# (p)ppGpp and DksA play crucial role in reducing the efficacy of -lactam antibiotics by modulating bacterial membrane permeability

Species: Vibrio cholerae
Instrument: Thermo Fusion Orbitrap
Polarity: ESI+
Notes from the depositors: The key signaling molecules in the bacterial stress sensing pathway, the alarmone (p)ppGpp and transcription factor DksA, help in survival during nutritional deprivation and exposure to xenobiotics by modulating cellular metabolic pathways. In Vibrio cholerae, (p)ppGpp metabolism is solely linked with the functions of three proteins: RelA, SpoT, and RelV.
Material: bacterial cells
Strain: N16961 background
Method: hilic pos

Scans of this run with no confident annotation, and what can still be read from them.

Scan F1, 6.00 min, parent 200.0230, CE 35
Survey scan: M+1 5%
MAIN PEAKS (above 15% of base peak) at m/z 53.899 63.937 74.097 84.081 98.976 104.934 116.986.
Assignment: Reads as inorganic or metal-containing ion. This scan alone may not settle the call. Confidence 0.78.

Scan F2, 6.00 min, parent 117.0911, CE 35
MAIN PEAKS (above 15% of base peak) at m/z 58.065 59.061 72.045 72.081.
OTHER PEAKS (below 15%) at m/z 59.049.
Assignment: Best ion formula, uncertain: C6H13O2+. Possibly formed in the source. Some main peaks are unassigned, so the spectrum may be mixed. The spectrum may be mixed.

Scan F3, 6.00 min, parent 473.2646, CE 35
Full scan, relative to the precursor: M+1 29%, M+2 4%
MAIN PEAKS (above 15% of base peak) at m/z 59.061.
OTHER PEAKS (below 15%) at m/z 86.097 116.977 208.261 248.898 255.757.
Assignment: Formula candidates: C26H37N2O6+ (56% of fragment height).

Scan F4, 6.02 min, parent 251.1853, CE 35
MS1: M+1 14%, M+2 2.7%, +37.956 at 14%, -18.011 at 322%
MAIN PEAKS (above 15% of base peak) at m/z 57.034 [C3H5O+] 59.050 [C3H7O+].
OTHER PEAKS (below 15%) at m/z 55.019 [C3H3O+] 56.992 60.051 173.817 177.855.
Assignment: Tentatively Tetrapropylene glycol, CC(O)COC(C)COC(C)COC(C)CO or a related isomer (C12H26O5, [M+H]+). Class: Organooxygen compounds. Confidence 0.51.
Possible structures for C12H26O5 [M+H]+ (probability): Tetrapropylene glycol, CC(O)COC(C)COC(C)COC(C)CO, p=0.31; CC(O)COC(C)COCC(C)OCC(C)O, p=0.05; 1-[2-[2-(2-hydroxypropoxy)propoxy]propoxy]propan-2-ol, CC(O)COCC(C)OCC(C)OCC(C)O, p=0.05; CC(O)COCC(C)OC(C)COCC(C)O, p=0.05; none of these, p=0.54

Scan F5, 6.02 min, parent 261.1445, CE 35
MAIN PEAKS (above 15% of base peak) at m/z 57.070 [C4H9+] 59.050 [C3H7O+] 71.086 [C5H11+] 85.101 [C6H13+] 86.097 [C5H12N+] 103.076 [C5H11O2+].
OTHER PEAKS (below 15%) at m/z 68.095 69.070 101.096 169.008 186.042 209.175 219.255.
Assignment: C11H21N2O5+; most likely C11H20N2O5 as [M+H]+. No structure assigned. Class: Carboxylic acids and derivatives. Confidence 0.88. The spectrum may be mixed.
Possible structures for C11H20N2O5 [M+H]+ (probability): Isoleucylglutamate, CCC(C)C(N)C(=O)NC(CCC(=O)O)C(=O)O, p=0.15; Leu-Glu, CC(C)CC(N)C(=O)NC(CCC(=O)O)C(=O)O, p=0.14; none of these, p=0.71

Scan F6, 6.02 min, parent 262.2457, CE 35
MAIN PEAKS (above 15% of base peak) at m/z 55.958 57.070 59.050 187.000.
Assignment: Ion formula C15H33O3+; adduct and structure open. Class: Organooxygen compounds. The selected precursor is its M+1 isotope peak. Confidence 0.91. The spectrum may be mixed.

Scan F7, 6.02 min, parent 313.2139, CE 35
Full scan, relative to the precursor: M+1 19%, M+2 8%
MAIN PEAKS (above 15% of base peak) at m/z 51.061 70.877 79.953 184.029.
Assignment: Ion formula C16H34KO3+; adduct and structure open. This ion alone may not settle the call. Some main peaks are unassigned, so the spectrum may be mixed.

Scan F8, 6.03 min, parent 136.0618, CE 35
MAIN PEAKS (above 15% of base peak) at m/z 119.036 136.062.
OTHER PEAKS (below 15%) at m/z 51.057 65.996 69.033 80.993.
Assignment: Ion formula C5H6N5+; adduct and structure open.

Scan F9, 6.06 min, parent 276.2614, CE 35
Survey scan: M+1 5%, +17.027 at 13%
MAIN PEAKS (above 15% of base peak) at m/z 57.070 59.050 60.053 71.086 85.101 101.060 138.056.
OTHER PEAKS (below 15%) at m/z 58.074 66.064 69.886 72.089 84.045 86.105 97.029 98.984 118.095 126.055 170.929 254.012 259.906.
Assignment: C16H35O3+; most likely C16H34O3 as [M+H]+. No structure assigned. The selected precursor is its M+1 isotope peak. Confidence 0.92.

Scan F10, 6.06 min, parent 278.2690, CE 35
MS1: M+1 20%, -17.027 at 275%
MAIN PEAKS (above 15% of base peak) at m/z 57.070 [C4H9+] 59.050 [C3H7O+] 71.086 [C5H11+] 85.102 [C6H13+] 103.076 [C5H11O2+] 121.086 [C5H13O3+].
OTHER PEAKS (below 15%) at m/z 50.917 137.817 149.024 152.063 201.047 219.058 261.243.
Assignment: Tentatively 1-[2-(2-methoxyethoxy)ethoxy]decane, CCCCCCCCCCOCCOCCOC or a related isomer (C15H32O3, [M+NH4]+). Class: Organooxygen compounds. Confidence 0.52.
Possible structures for C15H32O3 [M+NH4]+ (probability): 1-[2-(2-methoxyethoxy)ethoxy]decane, CCCCCCCCCCOCCOCCOC, p=0.52; 2-(1-decoxypropan-2-yloxy)ethanol, CCCCCCCCCCOCC(C)OCCO, p=0.04; none of these, p=0.44

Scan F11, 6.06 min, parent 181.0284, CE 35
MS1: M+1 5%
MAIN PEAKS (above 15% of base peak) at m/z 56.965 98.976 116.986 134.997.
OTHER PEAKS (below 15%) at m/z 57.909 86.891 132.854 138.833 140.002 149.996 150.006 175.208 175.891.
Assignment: Reads as inorganic or metal-containing ion. Confidence 0.80.

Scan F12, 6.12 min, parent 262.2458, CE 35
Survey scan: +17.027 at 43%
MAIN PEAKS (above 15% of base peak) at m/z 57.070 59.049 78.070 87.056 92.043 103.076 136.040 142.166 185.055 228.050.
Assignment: Best ion formula, uncertain: C15H33O3+. The selected precursor is its M+1 isotope peak.

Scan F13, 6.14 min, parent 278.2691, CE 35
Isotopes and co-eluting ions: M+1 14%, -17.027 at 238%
MAIN PEAKS (above 15% of base peak) at m/z 57.070 [C4H9+] 59.050 [C3H7O+] 71.086 [C5H11+] 85.102 [C6H13+] 103.076 [C5H11O2+] 121.087 [C5H13O3+].
OTHER PEAKS (below 15%) at m/z 83.086 105.087 149.024 189.093 219.057 225.167.
Assignment: Tentatively 1-[2-(2-methoxyethoxy)ethoxy]decane, CCCCCCCCCCOCCOCCOC or a related isomer (C15H32O3, [M+NH4]+). Class: Organooxygen compounds. Confidence 0.52.
Possible structures for C15H32O3 [M+NH4]+ (probability): 1-[2-(2-methoxyethoxy)ethoxy]decane, CCCCCCCCCCOCCOCCOC, p=0.52; 2-(1-decoxypropan-2-yloxy)ethanol, CCCCCCCCCCOCC(C)OCCO, p=0.04; none of these, p=0.44

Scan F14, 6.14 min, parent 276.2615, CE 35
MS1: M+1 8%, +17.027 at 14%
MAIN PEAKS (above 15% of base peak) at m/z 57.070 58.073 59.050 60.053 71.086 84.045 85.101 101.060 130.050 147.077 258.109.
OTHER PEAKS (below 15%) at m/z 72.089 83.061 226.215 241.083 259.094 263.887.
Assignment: C16H35O3+; most likely C16H34O3 as [M+H]+. No structure assigned. The selected precursor is its M+1 isotope peak. Confidence 0.92.

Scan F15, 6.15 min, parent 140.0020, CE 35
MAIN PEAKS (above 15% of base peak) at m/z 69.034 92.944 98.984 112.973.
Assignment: Reads as inorganic or metal-containing ion. Confidence 0.65.

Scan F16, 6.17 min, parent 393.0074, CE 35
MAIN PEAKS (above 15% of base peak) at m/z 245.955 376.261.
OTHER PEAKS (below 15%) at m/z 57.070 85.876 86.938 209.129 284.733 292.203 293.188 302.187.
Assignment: Ion formula C15H15ClKN2O4S+; adduct and structure open. This ion alone may not settle the call. Some main peaks are unassigned, so the spectrum may be mixed. The spectrum may be mixed.

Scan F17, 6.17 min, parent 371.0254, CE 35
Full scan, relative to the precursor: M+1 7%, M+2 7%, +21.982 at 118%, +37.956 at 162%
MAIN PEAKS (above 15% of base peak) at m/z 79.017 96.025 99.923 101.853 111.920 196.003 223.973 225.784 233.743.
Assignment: Reads as inorganic or metal-containing ion. Confidence 0.65.

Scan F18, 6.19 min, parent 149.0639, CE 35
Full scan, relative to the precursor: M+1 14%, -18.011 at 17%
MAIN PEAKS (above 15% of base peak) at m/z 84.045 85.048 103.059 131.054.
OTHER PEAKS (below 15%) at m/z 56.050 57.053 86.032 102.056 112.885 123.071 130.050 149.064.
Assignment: Ion formula C5H10NO4+; adduct and structure open. The selected precursor is its M+1 isotope peak.

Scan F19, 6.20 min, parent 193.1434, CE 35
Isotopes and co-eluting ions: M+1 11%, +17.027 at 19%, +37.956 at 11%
MAIN PEAKS (above 15% of base peak) at m/z 59.050 [C3H7O+].
OTHER PEAKS (below 15%) at m/z 57.034 [C3H5O+] 109.047 131.937 148.090.
Assignment: C9H21O4+; most likely C9H20O4 as [M+H]+. No structure assigned. Confidence 0.72.
Possible structures for C9H20O4 [M+H]+ (probability): 2-[2-(2-hydroxypropoxy)propoxy]propan-1-ol, CC(O)COC(C)COC(C)CO, p=0.30; CC(CO)OCCCOCCCO (in silico), p=0.03; none of these, p=0.67
